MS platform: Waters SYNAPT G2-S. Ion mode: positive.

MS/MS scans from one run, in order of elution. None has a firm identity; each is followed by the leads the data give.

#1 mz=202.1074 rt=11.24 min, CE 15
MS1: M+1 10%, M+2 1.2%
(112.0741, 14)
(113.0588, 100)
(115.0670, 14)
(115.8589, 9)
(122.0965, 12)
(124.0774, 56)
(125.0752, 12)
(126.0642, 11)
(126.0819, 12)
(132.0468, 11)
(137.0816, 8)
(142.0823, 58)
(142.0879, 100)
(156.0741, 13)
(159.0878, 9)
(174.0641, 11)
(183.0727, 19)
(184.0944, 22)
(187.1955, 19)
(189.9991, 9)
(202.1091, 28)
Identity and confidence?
Composition C9H16NO4+; not identified further. A better scan would help confirm this. Some main peaks are unassigned, so the spectrum may be mixed.

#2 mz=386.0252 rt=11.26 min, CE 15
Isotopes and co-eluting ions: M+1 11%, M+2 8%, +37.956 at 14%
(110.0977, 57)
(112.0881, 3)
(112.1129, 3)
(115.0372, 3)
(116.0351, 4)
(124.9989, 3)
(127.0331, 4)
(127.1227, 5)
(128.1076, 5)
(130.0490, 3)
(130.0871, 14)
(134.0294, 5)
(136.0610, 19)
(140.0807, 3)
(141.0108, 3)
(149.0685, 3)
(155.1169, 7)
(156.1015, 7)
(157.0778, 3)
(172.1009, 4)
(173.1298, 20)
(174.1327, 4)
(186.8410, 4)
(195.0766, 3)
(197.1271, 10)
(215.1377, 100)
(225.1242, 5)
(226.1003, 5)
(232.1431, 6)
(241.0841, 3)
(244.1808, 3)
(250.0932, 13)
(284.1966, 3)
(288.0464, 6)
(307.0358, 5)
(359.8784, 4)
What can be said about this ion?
Composition C10H14KN5O7P+; not identified further. This ion alone may not settle the call. Some main peaks are unassigned, so the spectrum may be mixed.

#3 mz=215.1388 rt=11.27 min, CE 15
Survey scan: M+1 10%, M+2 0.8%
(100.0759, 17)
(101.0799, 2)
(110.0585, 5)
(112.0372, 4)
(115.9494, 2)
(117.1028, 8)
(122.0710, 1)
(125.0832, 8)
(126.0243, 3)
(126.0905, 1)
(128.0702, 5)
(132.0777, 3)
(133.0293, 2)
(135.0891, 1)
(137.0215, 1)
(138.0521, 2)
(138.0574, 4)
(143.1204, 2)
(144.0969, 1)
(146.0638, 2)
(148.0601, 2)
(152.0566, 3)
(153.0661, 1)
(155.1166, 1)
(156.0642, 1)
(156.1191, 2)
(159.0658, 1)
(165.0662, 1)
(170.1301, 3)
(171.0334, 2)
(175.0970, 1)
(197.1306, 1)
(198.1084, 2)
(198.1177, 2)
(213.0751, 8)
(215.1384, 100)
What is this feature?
Tentative composition C10H19N2O3+.

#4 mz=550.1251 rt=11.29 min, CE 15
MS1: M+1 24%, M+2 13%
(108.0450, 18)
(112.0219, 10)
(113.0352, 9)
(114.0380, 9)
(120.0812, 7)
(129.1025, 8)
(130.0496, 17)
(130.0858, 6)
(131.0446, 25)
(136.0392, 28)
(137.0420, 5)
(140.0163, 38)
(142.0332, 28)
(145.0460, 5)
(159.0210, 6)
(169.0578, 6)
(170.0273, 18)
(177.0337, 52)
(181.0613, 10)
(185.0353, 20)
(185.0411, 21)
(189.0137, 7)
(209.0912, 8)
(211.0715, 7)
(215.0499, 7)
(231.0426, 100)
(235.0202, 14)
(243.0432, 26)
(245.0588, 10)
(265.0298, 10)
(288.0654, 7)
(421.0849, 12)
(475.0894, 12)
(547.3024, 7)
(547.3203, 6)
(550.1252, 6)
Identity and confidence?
C19H28N5O10S2+; most likely C19H27N5O10S2 as [M+H]+. No structure assigned. Class: Carboxylic acids and derivatives. A better scan would help confirm this. (p = 0.75).
Peaks:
- 108.0450: C6H6NO+
- 112.0219: C5H6NS+
- 113.0352: C4H5N2O2+
- 114.0380: C5H8NS+
- 120.0812: C8H10N+
- 129.1025: C6H13N2O+
- 130.0496: C5H8NO3+
- 130.0858: C6H12NO2+
- 131.0446: C4H7N2O3+
- 136.0392: C7H6NO2+
- 140.0163: C6H6NOS+
- 142.0332: C6H8NOS+
- 170.0273: C7H8NO2S+
- 181.0613: C8H9N2O3+
- 211.0715: C9H11N2O4+
- 421.0849: C14H21N4O7S2+
- 550.1252: C19H28N5O10S2+ (precursor)

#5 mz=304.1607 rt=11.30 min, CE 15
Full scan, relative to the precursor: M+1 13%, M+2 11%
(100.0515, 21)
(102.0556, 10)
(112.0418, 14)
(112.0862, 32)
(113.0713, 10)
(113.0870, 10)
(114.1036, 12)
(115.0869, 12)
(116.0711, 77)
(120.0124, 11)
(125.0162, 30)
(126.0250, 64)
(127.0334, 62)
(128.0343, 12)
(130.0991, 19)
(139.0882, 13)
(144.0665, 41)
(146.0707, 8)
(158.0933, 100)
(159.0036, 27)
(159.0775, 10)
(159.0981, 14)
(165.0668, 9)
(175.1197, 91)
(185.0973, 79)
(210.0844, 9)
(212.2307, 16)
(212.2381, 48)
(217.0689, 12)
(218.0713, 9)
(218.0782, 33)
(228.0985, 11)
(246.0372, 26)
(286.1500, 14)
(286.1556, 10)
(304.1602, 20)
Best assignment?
Tentative composition C11H22N5O5+. (p = 0.56).
Peaks:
- 100.0515: C3H6N3O+
- 102.0556: C4H8NO2+
- 112.0862: C5H10N3+
- 113.0713: C5H9N2O+
- 114.1036: C5H12N3+
- 115.0869: C5H11N2O+
- 116.0711: C5H10NO2+
- 144.0665: C6H10NO3+
- 158.0933: C6H12N3O2+
- 159.0036: C4H3N2O5+
- 159.0775: C6H11N2O3+
- 165.0668: C8H9N2O2+
- 175.1197: C6H15N4O2+
- 217.0689: C7H11N3O5+•
- 218.0782: C7H12N3O5+ (C4H10N2 lost)
- 228.0985: C9H14N3O4+ (C2H8N2O lost)
- 304.1602: C11H22N5O5+ (precursor)
Ranked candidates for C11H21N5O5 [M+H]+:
- 0.17 gamma-Glutamylarginine, N=C(N)NCCCC(NC(=O)CCC(N)C(=O)O)C(=O)O
- 0.83 not listed

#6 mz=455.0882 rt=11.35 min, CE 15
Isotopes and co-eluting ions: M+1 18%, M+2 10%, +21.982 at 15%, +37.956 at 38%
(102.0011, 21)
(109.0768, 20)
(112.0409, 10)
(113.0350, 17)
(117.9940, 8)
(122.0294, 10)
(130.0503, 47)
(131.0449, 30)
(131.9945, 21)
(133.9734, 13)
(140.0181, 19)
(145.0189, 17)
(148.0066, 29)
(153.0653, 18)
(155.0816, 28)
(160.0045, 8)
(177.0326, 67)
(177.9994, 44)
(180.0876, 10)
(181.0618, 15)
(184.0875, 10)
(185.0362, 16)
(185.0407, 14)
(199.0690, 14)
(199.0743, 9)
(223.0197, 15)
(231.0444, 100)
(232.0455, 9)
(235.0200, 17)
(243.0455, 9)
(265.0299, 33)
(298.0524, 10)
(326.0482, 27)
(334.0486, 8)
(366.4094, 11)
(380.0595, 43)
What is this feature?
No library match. No formula scored well. Mass differences fit C2H5NO2 to 380.0595, C5H7NO3 to 326.0482. By mass alone: 130.0503 C5H8NO3+, 113.0350 C4H5N2O2+, 109.0768 C6H9N2+.

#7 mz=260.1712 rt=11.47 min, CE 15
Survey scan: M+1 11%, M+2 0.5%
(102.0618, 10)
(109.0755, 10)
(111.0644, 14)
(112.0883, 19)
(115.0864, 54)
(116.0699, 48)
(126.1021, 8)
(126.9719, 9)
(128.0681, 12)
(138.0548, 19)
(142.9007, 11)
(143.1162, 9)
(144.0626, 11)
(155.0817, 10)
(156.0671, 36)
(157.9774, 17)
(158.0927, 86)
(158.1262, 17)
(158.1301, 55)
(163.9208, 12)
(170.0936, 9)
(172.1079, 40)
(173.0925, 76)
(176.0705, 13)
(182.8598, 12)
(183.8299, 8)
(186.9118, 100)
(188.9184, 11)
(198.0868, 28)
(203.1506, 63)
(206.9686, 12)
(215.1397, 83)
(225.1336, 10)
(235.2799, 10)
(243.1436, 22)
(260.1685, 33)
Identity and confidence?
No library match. No formula scored well. By mass alone: 173.0925 C7H13N2O3+, 172.1079 C7H14N3O2+, 158.0927 C6H12N3O2+, 155.0817 C7H11N2O2+, 115.0864 C5H11N2O+.

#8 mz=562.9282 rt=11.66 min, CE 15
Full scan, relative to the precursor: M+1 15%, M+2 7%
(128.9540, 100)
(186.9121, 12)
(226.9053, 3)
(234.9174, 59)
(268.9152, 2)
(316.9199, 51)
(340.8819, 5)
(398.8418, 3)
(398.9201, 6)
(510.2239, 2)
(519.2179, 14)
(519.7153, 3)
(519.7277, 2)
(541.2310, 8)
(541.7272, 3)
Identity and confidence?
Likely inorganic or metal-containing ion. (p = 0.80)

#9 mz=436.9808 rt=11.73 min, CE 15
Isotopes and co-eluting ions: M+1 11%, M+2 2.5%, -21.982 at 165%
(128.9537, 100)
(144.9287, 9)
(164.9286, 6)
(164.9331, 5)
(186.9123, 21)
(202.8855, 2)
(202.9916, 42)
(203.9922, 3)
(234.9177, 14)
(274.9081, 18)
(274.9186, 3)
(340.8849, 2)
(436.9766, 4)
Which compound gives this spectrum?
Likely inorganic or metal-containing ion. (p = 0.80)

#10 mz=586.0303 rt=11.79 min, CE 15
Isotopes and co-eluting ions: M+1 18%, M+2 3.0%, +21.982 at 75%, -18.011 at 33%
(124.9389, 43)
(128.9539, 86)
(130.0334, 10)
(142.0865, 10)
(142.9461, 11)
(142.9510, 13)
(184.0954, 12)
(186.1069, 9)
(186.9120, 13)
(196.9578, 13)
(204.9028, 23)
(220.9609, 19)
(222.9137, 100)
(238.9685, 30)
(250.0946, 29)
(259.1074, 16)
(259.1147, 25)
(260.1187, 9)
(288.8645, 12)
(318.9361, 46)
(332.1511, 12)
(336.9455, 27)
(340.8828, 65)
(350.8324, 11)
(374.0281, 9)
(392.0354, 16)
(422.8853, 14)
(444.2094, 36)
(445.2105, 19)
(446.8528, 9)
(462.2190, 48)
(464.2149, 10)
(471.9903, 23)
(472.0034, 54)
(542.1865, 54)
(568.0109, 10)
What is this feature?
Likely inorganic or metal-containing ion. (p = 0.80)

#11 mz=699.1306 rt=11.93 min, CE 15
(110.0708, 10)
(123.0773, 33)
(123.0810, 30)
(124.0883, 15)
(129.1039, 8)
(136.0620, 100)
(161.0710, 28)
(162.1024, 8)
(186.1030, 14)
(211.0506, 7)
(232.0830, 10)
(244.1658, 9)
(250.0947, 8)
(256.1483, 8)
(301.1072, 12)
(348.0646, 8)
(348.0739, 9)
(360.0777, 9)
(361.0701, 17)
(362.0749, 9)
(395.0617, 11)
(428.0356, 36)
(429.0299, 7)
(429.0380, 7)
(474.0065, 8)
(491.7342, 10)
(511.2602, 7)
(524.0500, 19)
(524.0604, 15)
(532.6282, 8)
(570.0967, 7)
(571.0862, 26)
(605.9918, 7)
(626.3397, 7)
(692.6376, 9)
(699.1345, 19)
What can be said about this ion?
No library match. No formula scored well. By mass alone: 162.1024 C9H12N3+, 136.0620 C5H6N5+, 123.0810 C8H11O+. The spectrum may be mixed.

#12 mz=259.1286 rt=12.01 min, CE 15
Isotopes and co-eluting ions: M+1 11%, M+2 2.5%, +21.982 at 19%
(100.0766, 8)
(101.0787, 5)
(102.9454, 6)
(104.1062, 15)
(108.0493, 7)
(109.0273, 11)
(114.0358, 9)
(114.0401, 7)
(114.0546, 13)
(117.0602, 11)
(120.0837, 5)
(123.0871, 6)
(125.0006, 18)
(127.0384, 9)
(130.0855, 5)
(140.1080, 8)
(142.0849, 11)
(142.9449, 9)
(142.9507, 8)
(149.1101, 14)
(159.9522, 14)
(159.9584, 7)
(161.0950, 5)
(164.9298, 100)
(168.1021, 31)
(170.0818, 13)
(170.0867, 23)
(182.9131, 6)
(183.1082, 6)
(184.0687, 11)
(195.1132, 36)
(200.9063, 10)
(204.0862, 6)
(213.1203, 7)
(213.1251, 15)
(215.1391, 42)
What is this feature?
Composition C11H19N2O5+; not identified further. A better scan would help confirm this. Some main peaks are unassigned, so the spectrum may be mixed.

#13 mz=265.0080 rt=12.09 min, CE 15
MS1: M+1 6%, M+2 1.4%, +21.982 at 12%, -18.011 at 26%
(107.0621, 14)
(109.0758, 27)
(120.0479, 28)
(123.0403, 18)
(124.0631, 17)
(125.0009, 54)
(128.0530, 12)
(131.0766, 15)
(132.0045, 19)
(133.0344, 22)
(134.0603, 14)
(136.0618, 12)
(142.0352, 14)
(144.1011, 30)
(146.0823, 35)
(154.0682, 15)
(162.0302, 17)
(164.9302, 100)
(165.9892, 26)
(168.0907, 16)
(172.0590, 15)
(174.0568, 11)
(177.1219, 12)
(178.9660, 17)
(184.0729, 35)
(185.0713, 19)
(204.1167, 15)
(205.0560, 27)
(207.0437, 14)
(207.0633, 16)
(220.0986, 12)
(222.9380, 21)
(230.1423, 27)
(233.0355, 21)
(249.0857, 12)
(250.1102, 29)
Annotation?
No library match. No formula scored well.

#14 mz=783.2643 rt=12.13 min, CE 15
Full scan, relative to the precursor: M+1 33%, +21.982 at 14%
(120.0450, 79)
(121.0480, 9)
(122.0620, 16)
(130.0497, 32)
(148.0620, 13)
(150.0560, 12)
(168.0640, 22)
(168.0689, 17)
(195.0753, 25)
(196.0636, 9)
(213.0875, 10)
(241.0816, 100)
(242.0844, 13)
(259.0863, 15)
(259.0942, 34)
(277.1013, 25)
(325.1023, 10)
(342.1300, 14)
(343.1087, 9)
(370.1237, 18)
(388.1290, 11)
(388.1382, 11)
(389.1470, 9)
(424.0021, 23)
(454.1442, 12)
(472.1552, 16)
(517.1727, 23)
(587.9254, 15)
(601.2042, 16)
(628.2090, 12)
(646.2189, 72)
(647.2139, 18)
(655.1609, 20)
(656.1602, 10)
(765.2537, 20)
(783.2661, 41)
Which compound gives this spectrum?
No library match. No formula scored well. By mass alone: 148.0620 C6H6N5+, 130.0497 C5H8NO3+.

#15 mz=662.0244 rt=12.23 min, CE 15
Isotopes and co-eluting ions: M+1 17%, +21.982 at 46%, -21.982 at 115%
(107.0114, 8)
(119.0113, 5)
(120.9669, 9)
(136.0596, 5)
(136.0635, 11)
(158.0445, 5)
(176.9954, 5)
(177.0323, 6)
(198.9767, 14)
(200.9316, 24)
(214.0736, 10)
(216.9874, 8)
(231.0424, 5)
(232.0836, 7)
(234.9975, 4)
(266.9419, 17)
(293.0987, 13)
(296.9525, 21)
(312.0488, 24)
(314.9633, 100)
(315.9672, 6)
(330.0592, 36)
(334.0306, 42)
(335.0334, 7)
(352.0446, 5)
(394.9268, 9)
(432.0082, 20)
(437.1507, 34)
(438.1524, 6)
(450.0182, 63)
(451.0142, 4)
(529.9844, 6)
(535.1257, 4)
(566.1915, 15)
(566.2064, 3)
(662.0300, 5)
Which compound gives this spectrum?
[M+Na]+ of C15H24N5O17P3; a weak lead is ADP-ribose 2'-phosphate, Nc1ncnc2c1ncn2C1OC(COP(=O)(O)OP(=O)(O)OC2OC(CO)C(O)C2O)C(O)C1OP(=O)(O)O or something close to it. Class: Purine nucleotides. (p = 0.52).
Peaks:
- 198.9767: C5H5NaO5P+
- 216.9874: C5H7NaO6P+
- 662.0300: C15H24N5NaO17P3+ (precursor)
Ranked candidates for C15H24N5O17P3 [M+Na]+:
- 0.18 ADP-ribose 2'-phosphate, Nc1ncnc2c1ncn2C1OC(COP(=O)(O)OP(=O)(O)OC2OC(CO)C(O)C2O)C(O)C1OP(=O)(O)O
- 0.82 not listed

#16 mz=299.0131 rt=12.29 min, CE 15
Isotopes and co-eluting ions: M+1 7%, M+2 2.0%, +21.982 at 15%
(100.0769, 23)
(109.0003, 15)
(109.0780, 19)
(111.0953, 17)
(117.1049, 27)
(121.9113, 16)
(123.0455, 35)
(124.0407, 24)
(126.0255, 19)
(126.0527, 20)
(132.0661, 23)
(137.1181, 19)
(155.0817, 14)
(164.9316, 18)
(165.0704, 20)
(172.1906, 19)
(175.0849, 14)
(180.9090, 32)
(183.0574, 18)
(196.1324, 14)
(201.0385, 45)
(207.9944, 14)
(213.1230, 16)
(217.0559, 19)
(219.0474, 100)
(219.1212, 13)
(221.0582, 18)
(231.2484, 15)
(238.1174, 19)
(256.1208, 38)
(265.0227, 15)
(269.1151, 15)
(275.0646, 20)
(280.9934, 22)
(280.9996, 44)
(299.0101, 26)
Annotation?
[M+Na]+ of C6H13O10P; best candidate, uncertain: 6-phosphogluconic acid, O=C(O)C(O)C(O)C(O)C(O)COP(=O)(O)O. Some main peaks are unassigned, so the spectrum may be mixed.
